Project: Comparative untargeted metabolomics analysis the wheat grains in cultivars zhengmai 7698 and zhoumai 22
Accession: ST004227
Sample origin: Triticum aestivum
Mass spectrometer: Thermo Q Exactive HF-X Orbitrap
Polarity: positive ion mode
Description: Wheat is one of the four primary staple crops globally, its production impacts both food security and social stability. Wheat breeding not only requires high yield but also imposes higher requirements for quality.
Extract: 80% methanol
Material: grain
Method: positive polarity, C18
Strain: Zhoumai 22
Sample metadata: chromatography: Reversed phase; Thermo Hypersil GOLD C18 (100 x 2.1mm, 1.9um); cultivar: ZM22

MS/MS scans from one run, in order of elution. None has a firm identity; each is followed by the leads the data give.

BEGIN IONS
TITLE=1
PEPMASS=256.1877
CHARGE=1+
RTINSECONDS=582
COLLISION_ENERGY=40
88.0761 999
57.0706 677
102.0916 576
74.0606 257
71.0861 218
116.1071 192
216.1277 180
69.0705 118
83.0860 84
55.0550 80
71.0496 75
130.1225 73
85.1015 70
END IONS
By mass alone: 116.1071 C6H14NO+, 102.0916 C5H12NO+, 88.0761 C4H10NO+, 85.1015 C6H13+, 74.0606 C3H8NO+, 71.0861 C5H11+, 57.0706 C4H9+, 55.0550 C4H7+. The spectrum may be mixed.

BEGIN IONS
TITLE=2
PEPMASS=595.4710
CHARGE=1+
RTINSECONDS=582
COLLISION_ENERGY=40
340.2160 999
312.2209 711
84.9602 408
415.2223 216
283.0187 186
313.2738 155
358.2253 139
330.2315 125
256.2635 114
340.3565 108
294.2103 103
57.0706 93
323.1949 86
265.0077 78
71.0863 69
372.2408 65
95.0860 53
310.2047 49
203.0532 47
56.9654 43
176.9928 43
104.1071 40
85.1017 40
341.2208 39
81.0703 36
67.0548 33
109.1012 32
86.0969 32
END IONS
By mass alone: 95.0860 C7H11+, 71.0863 C5H11+, 57.0706 C4H9+.

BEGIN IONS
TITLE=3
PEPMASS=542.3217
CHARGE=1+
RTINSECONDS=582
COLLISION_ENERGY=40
104.1073 999 C5H14NO+
483.2483 513 C23H41NaO7P+ loss of C3H9N
542.3227 477 C26H50NNaO7P+ (precursor)
86.0970 212 C5H12N+
146.9818 201 C2H5NaO4P+
337.2733 49
81.0704 42 C6H9+
95.0859 38
67.0549 37
60.0816 35
71.0737 29
300.9582 27
484.2517 26
69.0707 25
109.1014 16
79.0548 15
55.0550 14
83.0860 13
93.0703 12
107.0859 12
END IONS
Ion C26H50NNaO7P+, likely [M+Na]+ of C26H50NO7P; structure open. Likely class: Glycerophospholipids.

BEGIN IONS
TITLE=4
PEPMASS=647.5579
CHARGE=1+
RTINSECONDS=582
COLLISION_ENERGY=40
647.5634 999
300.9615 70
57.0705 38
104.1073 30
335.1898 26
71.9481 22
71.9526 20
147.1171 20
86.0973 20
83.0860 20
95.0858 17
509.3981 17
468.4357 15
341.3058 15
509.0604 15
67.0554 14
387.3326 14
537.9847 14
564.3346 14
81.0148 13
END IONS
By mass alone: 147.1171 C11H15+, 104.1073 C5H14NO+, 95.0858 C7H11+, 86.0973 C5H12N+, 83.0860 C6H11+, 57.0705 C4H9+.

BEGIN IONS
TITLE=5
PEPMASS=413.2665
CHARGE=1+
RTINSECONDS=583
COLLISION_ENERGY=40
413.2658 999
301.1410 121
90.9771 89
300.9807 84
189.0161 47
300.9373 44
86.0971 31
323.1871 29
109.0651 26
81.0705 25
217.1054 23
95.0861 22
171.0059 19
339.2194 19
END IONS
By mass alone: 109.0651 C7H9O+, 95.0861 C7H11+, 86.0971 C5H12N+, 81.0705 C6H9+. The spectrum may be mixed.

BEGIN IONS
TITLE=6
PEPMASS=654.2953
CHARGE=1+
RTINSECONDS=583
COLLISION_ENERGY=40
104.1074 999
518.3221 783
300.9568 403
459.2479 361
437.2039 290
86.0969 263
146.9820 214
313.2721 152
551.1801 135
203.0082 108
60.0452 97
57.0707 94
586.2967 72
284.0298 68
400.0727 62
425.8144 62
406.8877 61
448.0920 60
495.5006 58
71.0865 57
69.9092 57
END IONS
By mass alone: 104.1074 C5H14NO+, 86.0969 C5H12N+, 60.0452 C2H6NO+, 57.0707 C4H9+.

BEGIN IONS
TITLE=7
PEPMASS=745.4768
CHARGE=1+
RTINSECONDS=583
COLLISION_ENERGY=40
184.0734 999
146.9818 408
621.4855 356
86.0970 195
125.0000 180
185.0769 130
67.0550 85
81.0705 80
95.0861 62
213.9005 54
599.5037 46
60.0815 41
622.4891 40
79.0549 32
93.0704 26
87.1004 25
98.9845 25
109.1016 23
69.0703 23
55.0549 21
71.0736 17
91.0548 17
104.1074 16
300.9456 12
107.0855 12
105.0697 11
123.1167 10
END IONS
By mass alone: 95.0861 C7H11+, 86.0970 C5H12N+, 81.0705 C6H9+, 67.0550 C5H7+. The spectrum may be mixed.

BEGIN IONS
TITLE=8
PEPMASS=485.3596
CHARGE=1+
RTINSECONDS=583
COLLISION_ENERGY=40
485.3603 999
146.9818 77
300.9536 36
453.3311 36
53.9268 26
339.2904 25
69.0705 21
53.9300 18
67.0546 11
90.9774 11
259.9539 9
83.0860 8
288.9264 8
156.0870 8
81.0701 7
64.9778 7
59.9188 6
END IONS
By mass alone: 83.0860 C6H11+, 81.0701 C6H9+, 69.0705 C5H9+, 67.0546 C5H7+.

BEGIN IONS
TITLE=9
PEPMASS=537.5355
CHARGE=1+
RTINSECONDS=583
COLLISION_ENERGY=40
282.2790 999 C18H36NO+
256.2636 660 C16H34NO+
281.2955 235 C18H37N2+
299.3060 186 C18H39N2O+
300.9741 102
537.5431 96 C34H69N2O2+ (precursor)
57.0707 82 C4H9+
69.0705 65 C5H9+
95.0859 55 C7H11+
83.0859 53 C6H11+
81.0704 51 C6H9+
247.2416 50
283.2826 46
265.2526 46 C18H33O+
319.1950 44
55.0549 44 C4H7+
97.1015 44 C7H13+
282.3148 40
337.2041 38
104.1069 36
502.3279 35
71.0859 33
88.0760 32
86.0970 29
67.0548 28
102.0918 26
313.2735 25
93.0705 25
END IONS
Ion C34H69N2O2+, likely [M+H]+ of C34H68N2O2; structure open.
Structure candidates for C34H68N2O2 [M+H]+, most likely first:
  N-[2-(hexadecanoylamino)ethyl]hexadecanamide, CCCCCCCCCCCCCCCC(=O)NCCNC(=O)CCCCCCCCCCCCCCC 31%
  18-(hexadecanoylamino)octadecanamide, CCCCCCCCCCCCCCCC(=O)NCCCCCCCCCCCCCCCCCC(N)=O 12%
  2-[2-(hexadecanoylamino)ethyl]hexadecanamide, CCCCCCCCCCCCCCCC(=O)NCCC(CCCCCCCCCCCCCC)C(N)=O 7%
  N-[4-(tetradecanoylamino)butyl]hexadecanamide, CCCCCCCCCCCCCCCC(=O)NCCCCNC(=O)CCCCCCCCCCCCC 4%
  other 46%

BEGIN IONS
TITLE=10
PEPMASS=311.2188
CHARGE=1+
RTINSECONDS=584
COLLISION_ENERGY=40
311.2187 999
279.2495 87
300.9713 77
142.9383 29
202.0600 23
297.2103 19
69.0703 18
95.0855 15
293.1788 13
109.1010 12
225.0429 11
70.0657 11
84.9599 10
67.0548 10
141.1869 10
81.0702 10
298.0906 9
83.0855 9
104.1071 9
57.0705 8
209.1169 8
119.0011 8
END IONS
By mass alone: 109.1010 C8H13+, 104.1071 C5H14NO+, 95.0855 C7H11+, 83.0855 C6H11+, 81.0702 C6H9+, 70.0657 C4H8N+, 69.0703 C5H9+, 67.0548 C5H7+, 57.0705 C4H9+.

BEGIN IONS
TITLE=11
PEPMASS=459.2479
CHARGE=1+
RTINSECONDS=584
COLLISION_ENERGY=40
459.2474 999 C21H41NaO7P+ (precursor)
146.9817 159 C2H5NaO4P+
313.2734 75 C19H37O3+
57.0706 49 C4H9+
71.0862 30 C5H11+
51.0255 23
51.0285 20
85.1017 20 C6H13+
95.0859 19 C7H11+
81.0705 15 C6H9+
323.1956 15
415.2221 13 C19H37NaO6P+ loss of C2H4O
300.9555 13
57.0343 12 C3H5O+
83.0861 10 C6H11+
109.1013 9 C8H13+
69.0706 9 C5H9+
67.0550 8 C5H7+
176.9919 8 C3H7NaO5P+
97.1012 6
55.0548 6
314.2763 5
END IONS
Best ion formula, uncertain: C21H41NaO7P+.
Structure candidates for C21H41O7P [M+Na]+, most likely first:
  CCCCCCCCCCCCCCCC(=O)OCC(O)COP1(=O)OCCO1 (in silico) 12%
  other 88%

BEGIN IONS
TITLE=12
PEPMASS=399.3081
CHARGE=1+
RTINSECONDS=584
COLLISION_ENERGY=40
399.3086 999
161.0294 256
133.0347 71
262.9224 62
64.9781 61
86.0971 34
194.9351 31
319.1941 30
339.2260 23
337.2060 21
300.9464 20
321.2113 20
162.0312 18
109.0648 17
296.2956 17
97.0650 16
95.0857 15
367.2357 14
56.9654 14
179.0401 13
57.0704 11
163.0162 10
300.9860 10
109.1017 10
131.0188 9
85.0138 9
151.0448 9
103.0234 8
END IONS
By mass alone: 109.0648 C7H9O+, 97.0650 C6H9O+, 95.0857 C7H11+, 86.0971 C5H12N+.

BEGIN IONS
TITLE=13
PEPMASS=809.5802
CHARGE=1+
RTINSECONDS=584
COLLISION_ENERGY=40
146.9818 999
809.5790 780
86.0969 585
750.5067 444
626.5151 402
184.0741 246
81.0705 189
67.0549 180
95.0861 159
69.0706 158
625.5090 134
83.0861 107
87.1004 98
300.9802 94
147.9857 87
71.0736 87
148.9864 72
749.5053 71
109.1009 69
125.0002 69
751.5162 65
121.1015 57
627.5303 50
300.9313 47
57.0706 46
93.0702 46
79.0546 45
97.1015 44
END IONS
Losses from the precursor: C3H9N to 750.5067. By mass alone: 121.1015 C9H13+, 109.1009 C8H13+, 95.0861 C7H11+, 86.0969 C5H12N+, 83.0861 C6H11+, 81.0705 C6H9+, 69.0706 C5H9+, 67.0549 C5H7+. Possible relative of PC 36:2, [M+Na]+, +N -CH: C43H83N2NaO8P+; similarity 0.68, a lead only.

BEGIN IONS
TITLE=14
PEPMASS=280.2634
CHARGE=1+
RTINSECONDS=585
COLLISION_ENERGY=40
280.2636 999 C18H34NO+ (precursor)
263.2368 371 C18H31O+ loss of NH3
95.0859 307 C7H11+
81.0704 268 C6H9+
69.0705 238 C5H9+
245.2265 228 C18H29+ loss of H2O + NH3
83.0861 192 C6H11+
109.1016 180 C8H13+
55.0550 176 C4H7+
67.0549 148 C5H7+
97.1016 134 C7H13+
123.1170 93 C9H15+
57.0706 80 C4H9+
149.1325 73 C11H17+
121.1014 72 C9H13+
93.0704 68 C7H9+
135.1168 65 C10H15+
114.0916 63 C6H12NO+
107.0860 62 C8H11+
133.1013 58 C10H13+
100.0761 56 C5H10NO+
147.1171 52 C11H15+
128.1072 51 C7H14NO+
161.1323 51
163.1483 51 C12H19+
111.1171 46 C8H15+
137.1329 43 C10H17+
119.0857 41 C9H11+
END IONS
A weak lead: FA 18:2 amide, C18H33NO, [M+H]+.

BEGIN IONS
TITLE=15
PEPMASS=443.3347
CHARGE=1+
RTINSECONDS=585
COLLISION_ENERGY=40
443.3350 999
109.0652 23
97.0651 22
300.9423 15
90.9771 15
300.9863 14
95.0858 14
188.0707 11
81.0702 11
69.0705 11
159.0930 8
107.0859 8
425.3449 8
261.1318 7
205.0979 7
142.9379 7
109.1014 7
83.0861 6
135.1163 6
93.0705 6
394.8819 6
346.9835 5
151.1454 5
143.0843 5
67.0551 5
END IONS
By mass alone: 109.1014 C8H13+, 109.0652 C7H9O+, 107.0859 C8H11+, 97.0651 C6H9O+, 95.0858 C7H11+, 93.0705 C7H9+, 83.0861 C6H11+, 81.0702 C6H9+, 69.0705 C5H9+, 67.0551 C5H7+.

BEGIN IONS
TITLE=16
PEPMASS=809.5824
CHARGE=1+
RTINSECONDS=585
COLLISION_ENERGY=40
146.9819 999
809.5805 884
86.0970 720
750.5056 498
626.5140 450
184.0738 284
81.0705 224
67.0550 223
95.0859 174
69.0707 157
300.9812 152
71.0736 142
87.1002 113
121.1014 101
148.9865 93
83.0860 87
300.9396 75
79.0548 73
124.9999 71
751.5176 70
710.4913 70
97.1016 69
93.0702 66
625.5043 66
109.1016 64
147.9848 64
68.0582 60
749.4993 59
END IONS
By mass alone: 121.1014 C9H13+, 109.1016 C8H13+, 97.1016 C7H13+, 95.0859 C7H11+, 93.0702 C7H9+, 86.0970 C5H12N+, 83.0860 C6H11+, 81.0705 C6H9+, 79.0548 C6H7+, 69.0707 C5H9+, 67.0550 C5H7+.

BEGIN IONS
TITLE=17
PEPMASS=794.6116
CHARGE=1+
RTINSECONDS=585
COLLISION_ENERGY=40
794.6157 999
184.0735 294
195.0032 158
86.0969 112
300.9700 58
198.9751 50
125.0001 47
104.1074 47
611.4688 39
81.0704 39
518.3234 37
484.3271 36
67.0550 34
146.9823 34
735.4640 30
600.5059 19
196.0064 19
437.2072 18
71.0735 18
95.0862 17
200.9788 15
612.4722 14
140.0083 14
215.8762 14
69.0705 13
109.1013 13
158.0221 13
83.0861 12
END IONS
By mass alone: 104.1074 C5H14NO+, 95.0862 C7H11+, 86.0969 C5H12N+, 81.0704 C6H9+, 67.0550 C5H7+.

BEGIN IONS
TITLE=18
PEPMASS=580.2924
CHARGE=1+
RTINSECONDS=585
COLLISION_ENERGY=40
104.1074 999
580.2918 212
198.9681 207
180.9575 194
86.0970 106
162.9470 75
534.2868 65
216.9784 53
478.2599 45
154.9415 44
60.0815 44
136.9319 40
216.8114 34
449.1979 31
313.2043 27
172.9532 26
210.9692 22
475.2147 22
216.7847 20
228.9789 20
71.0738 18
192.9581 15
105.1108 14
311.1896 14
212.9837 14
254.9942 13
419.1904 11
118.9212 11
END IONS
By mass alone: 104.1074 C5H14NO+, 86.0970 C5H12N+.

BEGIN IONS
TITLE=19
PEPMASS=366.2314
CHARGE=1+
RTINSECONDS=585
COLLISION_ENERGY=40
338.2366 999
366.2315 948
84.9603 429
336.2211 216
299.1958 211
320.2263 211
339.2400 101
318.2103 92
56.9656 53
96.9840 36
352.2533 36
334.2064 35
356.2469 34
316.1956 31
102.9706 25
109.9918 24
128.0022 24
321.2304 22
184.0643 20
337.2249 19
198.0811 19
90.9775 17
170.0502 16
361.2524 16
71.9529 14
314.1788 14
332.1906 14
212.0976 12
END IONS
Losses from the precursor: CO to 338.2366, CH2O to 336.2211, CH2O2 to 320.2263.
